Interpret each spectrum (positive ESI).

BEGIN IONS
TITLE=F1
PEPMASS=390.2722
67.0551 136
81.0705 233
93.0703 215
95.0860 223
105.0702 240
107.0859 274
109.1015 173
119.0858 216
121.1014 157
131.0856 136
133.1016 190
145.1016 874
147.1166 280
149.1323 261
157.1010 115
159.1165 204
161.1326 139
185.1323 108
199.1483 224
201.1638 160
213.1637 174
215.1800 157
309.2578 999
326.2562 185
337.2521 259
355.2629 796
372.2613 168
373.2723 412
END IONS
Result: [M+H]+ of C24H36O4; best candidate, uncertain: 3,12-Diketocholanic acid, CC(CCC(=O)O)C1CCC2C3CCC4CC(=O)CCC4(C)C3CC(=O)C12C. Likely class: Steroids and steroid derivatives. The selected precursor is its M+1 isotope peak. Confidence 0.60. Retention 5.6 min. CE 40.

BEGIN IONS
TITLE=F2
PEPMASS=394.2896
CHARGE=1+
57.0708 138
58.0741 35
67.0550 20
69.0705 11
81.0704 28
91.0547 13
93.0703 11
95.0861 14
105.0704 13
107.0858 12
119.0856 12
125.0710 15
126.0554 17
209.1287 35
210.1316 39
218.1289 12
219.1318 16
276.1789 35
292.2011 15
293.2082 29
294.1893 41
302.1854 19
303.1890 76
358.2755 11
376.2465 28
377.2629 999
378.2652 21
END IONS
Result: Tentative composition C21H37N4O3+. The selected precursor is its M+1 isotope peak. Retention 5.4 min. CE 40.

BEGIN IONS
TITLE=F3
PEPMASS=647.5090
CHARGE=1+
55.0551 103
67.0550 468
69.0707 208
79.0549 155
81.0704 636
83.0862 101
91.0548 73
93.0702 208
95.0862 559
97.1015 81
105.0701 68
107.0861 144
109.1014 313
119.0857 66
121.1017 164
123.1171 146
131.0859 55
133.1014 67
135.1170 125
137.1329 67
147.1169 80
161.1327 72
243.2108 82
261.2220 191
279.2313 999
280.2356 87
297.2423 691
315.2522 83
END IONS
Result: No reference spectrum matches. No formula scored well. Fragments with one fitting formula: 109.1014 C8H13+, 95.0862 C7H11+, 93.0702 C7H9+, 81.0704 C6H9+, 67.0550 C5H7+. Retention 5.6 min. CE 40.

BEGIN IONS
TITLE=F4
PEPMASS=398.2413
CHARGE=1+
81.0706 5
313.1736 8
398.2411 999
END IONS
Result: The ion is C21H33N3NaO3+. This ion alone may not settle the call. Retention 5.5 min. CE 40.

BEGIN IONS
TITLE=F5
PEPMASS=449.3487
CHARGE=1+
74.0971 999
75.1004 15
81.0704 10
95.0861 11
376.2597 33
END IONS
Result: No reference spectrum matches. Ranked ion formulas (unconfirmed): C25H45N4O3+ 0.74. Top candidate: [M+H]+ of C25H44N4O3. Fragments with one fitting formula: 74.0971 C4H12N+. Retention 5.5 min. CE 40.

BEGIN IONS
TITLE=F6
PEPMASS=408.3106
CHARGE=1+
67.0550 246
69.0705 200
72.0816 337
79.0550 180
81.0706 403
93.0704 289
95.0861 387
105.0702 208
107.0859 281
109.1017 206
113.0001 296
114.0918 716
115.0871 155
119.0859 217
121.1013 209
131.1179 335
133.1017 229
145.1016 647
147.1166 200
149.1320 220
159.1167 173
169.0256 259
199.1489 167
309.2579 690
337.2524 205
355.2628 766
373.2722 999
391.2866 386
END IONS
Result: The ion is C24H42NO4+. Likely class: Steroids and steroid derivatives. Confidence 0.99. Retention 5.6 min. CE 40.

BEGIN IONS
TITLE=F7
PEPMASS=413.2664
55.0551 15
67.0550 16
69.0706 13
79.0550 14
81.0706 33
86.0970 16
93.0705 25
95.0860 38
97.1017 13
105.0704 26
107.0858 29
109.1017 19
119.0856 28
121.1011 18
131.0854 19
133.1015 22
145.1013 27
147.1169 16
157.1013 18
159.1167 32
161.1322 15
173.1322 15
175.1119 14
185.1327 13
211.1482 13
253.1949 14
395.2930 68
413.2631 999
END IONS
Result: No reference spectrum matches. No formula scored well. Fragments with one fitting formula: 159.1167 C12H15+, 119.0856 C9H11+, 107.0858 C8H11+, 95.0860 C7H11+, 81.0706 C6H9+. Retention 5.5 min. CE 40.

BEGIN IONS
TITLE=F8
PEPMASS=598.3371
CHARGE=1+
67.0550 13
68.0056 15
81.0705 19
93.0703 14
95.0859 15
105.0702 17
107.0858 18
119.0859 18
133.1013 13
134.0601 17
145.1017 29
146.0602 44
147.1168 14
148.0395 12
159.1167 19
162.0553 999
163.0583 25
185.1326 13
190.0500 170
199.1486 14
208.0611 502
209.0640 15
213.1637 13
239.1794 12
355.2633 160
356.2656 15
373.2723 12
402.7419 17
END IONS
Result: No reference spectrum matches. Ranked ion formulas (unconfirmed): C34H48NO8+ 0.62. Retention 5.6 min. CE 40.

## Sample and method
Species: Mus musculus
Instrument: ABI Sciex 5600 TripleTOF
Treatment: ovariectomy plus saline injection
Material: Feces
This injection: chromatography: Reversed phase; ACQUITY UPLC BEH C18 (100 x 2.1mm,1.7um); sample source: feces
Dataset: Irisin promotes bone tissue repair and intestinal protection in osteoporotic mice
